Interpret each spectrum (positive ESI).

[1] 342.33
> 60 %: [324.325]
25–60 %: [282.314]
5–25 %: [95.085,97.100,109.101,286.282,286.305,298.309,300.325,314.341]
Small ions: 109.101 C8H13+, 97.100 C7H13+, 95.085 C7H11+. No confident formula. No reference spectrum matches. It comes off at 1731 s.

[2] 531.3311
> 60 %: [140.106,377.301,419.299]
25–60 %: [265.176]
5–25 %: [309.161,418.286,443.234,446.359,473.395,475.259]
Small ions: 140.106 C8H14NO+. No confident formula. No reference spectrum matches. It comes off at 1651 s.

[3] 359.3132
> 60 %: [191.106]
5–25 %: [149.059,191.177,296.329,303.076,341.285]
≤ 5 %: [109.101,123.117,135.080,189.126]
No confident formula. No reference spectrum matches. It comes off at 1690 s.

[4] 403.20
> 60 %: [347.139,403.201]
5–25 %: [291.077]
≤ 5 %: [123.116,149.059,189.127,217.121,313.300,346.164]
No confident formula. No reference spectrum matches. It comes off at 1655 s.

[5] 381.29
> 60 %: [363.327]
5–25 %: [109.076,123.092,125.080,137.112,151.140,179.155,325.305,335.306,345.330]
Small ions: 123.092 C7H11N2+, 109.076 C6H9N2+. No confident formula. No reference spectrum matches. It comes off at 1756 s.

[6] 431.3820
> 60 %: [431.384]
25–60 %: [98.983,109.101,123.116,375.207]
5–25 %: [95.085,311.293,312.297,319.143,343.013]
Small ions: 123.116 C9H15+, 109.101 C8H13+, 95.085 C7H11+. No confident formula. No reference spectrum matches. It comes off at 1728 s.

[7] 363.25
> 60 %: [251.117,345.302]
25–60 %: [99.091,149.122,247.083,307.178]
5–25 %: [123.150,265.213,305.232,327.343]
Small ions: 99.091 C5H11N2+. No confident formula. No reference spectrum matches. It comes off at 1646 s.

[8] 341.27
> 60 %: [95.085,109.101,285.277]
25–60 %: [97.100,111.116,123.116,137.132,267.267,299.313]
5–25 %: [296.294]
Small ions: 137.132 C10H17+, 123.116 C9H15+, 111.116 C8H15+, 109.101 C8H13+, 97.100 C7H13+, 95.085 C7H11+. No confident formula. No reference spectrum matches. It comes off at 1672 s.

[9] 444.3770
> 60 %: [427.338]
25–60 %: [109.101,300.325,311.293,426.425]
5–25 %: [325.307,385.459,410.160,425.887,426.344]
Small ions: 109.101 C8H13+. No confident formula. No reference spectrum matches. It comes off at 1696 s.

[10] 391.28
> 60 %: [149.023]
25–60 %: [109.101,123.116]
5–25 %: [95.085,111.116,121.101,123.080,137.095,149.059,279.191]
Small ions: 137.095 C9H13O+, 123.116 C9H15+, 123.080 C8H11O+, 121.101 C9H13+, 111.116 C8H15+, 109.101 C8H13+, 95.085 C7H11+. No confident formula. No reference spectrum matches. It comes off at 1677 s.

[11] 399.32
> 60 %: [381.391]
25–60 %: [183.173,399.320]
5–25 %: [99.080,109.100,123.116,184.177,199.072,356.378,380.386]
Small ions: 123.116 C9H15+, 109.100 C8H13+. No confident formula. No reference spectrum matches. It comes off at 1758 s.

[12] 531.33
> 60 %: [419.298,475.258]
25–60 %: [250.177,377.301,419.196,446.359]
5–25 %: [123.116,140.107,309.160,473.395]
Small ions: 140.107 C8H14NO+, 123.116 C9H15+. No confident formula. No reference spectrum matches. It comes off at 1719 s.

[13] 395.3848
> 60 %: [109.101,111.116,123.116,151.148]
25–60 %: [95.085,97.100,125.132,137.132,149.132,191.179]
Small ions: 151.148 C11H19+, 149.132 C11H17+, 137.132 C10H17+, 125.132 C9H17+, 123.116 C9H15+, 111.116 C8H15+, 109.101 C8H13+, 97.100 C7H13+, 95.085 C7H11+. No confident formula. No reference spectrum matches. It comes off at 1723 s.

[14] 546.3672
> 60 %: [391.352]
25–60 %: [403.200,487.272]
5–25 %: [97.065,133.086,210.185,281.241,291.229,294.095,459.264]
Small ions: 133.086 C6H13O3+, 97.065 C6H9O+. Commonly read as 133.086 (polyethylene glycol unit), though other structures fit. No confident formula. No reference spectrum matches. It comes off at 1657 s.

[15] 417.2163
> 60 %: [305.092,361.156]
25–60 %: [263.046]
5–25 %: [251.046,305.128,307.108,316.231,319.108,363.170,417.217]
No confident formula. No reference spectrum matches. It comes off at 1659 s.

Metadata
Organism: Homo sapiens
Acquired on: LTQ Orbitrap Velos
Sample: time: 12 h; extract: MPLEx chloroform phase (lipids); treatment: icMERS-CoV infection; material: primary human microvascular endothelial cells; method: lipidomics, positive mode, HSS T3 column, LTQ Orbitrap Velos
Project: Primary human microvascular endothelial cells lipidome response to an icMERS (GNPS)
